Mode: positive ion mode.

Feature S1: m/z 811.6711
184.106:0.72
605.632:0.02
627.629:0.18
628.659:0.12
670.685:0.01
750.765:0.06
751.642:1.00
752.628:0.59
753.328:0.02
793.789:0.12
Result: Best ion formula, uncertain: C47H92N2O6P+. This scan alone may not settle the call. tR 1348 s.

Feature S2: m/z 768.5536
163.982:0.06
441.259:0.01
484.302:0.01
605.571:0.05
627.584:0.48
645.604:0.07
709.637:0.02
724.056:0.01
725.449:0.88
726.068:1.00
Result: Best ion formula, uncertain: C41H80NNaO8P+. This scan alone may not settle the call. Some main peaks are unassigned, so the spectrum may be mixed. tR 1348 s.

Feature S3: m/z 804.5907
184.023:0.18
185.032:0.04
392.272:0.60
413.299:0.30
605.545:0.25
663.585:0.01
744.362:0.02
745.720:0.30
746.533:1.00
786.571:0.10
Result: Composition C47H83NO7P+; not identified further. This scan alone may not settle the call. tR 1352 s.

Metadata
Sample origin: Homo sapiens
Acquired on: LTQ Orbitrap Velos
Sample metadata: time: 48 h; treatment: GFP plasmid; strain: HEK293T; material: cells
Dataset: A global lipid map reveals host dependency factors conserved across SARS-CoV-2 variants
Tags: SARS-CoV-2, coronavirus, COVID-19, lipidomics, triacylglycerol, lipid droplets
